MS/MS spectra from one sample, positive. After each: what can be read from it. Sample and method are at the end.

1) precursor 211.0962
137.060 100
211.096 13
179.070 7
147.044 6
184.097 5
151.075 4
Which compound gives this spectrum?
Ion C11H15O4+, likely [M+H]+ of C11H14O4; structure open. Likely class: Phenols. (p = 0.85). Energy setting: 27.5.
Peaks:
  137.060: C8H9O2+ loss of C3H6O2
  147.044: C9H7O2+ loss of C2H8O2
  151.075: C9H11O2+ loss of C2H4O2
  179.070: C10H11O3+ loss of CH4O
  211.096: precursor
Chance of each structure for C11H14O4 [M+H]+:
  COC(=O)CCc1ccc(O)c(OC)c1 49%
  none of these 51%

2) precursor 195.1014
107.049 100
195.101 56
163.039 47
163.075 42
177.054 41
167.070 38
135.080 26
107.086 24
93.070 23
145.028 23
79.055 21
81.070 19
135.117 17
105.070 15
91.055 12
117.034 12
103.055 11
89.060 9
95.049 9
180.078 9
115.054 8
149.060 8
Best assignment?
Ion C11H15O3+, likely [M+H]+ of C11H14O3; structure open. (p = 0.71). Energy setting: 27.5.
Peaks:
  79.055: C6H7+
  81.070: C6H9+
  91.055: C7H7+
  93.070: C7H9+
  95.049: C6H7O+
  103.055: C8H7+ loss of C3H8O3
  105.070: C8H9+ loss of C3H6O3
  107.049: C7H7O+ loss of C4H8O2
  107.086: C8H11+ loss of C3H4O3
  115.054: C9H7+ loss of C2H8O3
  117.034: C8H5O+ loss of C3H10O2
  135.080: C9H11O+ loss of C2H4O2
  149.060: C9H9O2+ loss of C2H6O
  163.075: C10H11O2+ loss of CH4O
  167.070: C9H11O3+ loss of C2H4
  195.101: precursor
Chance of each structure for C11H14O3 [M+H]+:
  2,6-Dimethoxy-4-(1-propenyl)phenol, CC=Cc1cc(OC)c(O)c(OC)c1 31%
  COc1cc2c(c(OC)c1O)CCC2 4%
  2,4-dimethoxy-6-[(E)-prop-1-enyl]phenol, CC=Cc1cc(OC)cc(OC)c1O 4%
  none of these 61%

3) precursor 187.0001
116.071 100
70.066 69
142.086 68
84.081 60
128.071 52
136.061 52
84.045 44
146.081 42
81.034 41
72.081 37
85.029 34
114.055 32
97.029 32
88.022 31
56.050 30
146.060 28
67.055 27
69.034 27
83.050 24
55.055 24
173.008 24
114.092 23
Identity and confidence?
Not annotated. Energy setting: 27.5.

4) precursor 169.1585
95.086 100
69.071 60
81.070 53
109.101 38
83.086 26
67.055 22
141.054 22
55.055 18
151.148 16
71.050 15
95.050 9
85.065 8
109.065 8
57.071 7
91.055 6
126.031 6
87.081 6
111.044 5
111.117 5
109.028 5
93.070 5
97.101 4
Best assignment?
Ion C11H21O+, likely [M+H]+ of C11H20O; structure open. (p = 0.85). Energy setting: 27.5.
Peaks:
  55.055: C4H7+
  57.071: C4H9+
  67.055: C5H7+
  69.071: C5H9+
  71.050: C4H7O+ loss of C7H14
  81.070: C6H9+ loss of C5H12O
  83.086: C6H11+ loss of C5H10O
  85.065: C5H9O+ loss of C6H12
  87.081: C5H11O+ loss of C6H10
  95.086: C7H11+ loss of C4H10O
  97.101: C7H13+ loss of C4H8O
  109.101: C8H13+ loss of C3H8O
  111.117: C8H15+ loss of C3H6O
  151.148: C11H19+ loss of H2O
Chance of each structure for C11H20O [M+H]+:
  4,8-Dimethylnona-3,7-dien-2-ol, CC(C)=CCCC(C)=CC(C)O 9%
  5,7-dimethylnon-5-en-2-one, CCC(C)C=C(C)CCC(C)=O 7%
  6,8-dimethylnon-5-en-2-one, CC(=O)CCC=C(C)CC(C)C 6%
  5-methyldec-5-en-2-one, CCCCC=C(C)CCC(C)=O 6%
  none of these 72%

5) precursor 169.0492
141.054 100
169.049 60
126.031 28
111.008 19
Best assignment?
[M+H]+ of C8H8O4, probably 2,6-Dimethoxyquinone, COC1=CC(=O)C=C(OC)C1=O. Likely class: Organooxygen compounds. (p = 0.72). Energy setting: 27.5.
Peaks:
  111.008: C5H3O3+ loss of C3H6O
  126.031: C6H6O3+•
  141.054: C7H9O3+ loss of CO
  169.049: precursor
Chance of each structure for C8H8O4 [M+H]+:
  2,6-Dimethoxyquinone, COC1=CC(=O)C=C(OC)C1=O 72%
  2,5-Dimethoxy-1,4-benzoquinone, COC1=CC(=O)C(OC)=CC1=O 8%
  3,5-dimethoxycyclohexa-3,5-diene-1,2-dione, COC1=CC(=O)C(=O)C(OC)=C1 3%
  4,5-dimethoxycyclohexa-3,5-diene-1,2-dione, COC1=CC(=O)C(=O)C=C1OC 3%
  none of these 14%

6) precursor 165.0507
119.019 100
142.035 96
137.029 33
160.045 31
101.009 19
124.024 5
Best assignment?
Probably not a sample metabolite as such: magnesium adduct ion, MgC6H9N2O2+. (p = 0.76). Energy setting: 27.5.

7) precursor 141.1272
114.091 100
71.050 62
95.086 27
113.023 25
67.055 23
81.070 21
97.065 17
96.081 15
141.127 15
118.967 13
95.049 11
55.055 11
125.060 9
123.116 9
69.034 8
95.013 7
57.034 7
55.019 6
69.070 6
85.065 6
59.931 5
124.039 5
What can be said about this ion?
Ion C9H17O+, likely [M+H]+ of C9H16O; structure open. Energy setting: 27.5.

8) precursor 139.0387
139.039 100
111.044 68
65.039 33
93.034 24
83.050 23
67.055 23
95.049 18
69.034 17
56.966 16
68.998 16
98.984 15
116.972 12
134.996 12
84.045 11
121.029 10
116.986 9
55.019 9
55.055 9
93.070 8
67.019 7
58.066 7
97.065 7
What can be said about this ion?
Ion C7H7O3+, likely [M+H]+ of C7H6O3; structure open. (p = 0.82). Energy setting: 27.5.
Peaks:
  55.019: C3H3O+ loss of C4H4O2
  55.055: C4H7+ loss of C3O3
  65.039: C5H5+ loss of C2H2O3
  67.019: C4H3O+ loss of C3H4O2
  67.055: C5H7+ loss of C2O3
  68.998: C3HO2+ loss of C4H6O
  69.034: C4H5O+ loss of C3H2O2
  83.050: C5H7O+ loss of C2O2
  93.034: C6H5O+ loss of CH2O2
  95.049: C6H7O+ loss of CO2
  111.044: C6H7O2+ loss of CO
  121.029: C7H5O2+ loss of H2O
  139.039: precursor
Chance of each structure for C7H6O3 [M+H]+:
  3,6-dihydroxycyclohepta-2,4,6-trien-1-one, O=c1cc(O)ccc(O)c1 13%
  6-methyl-4-oxopyran-2-carbaldehyde, Cc1cc(=O)cc(C=O)o1 10%
  2-ethenyl-3-hydroxypyran-4-one, C=Cc1occc(=O)c1O 6%
  3-ethenyl-4-hydroxypyran-2-one, C=Cc1c(O)ccoc1=O 4%
  none of these 67%

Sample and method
Organism listed for the study: Houttuynia cordata
Mass spectrometer: Q Exactive
Title: Reference metabolome of Houttuynia cordata, several tissues, redundant spectra removed
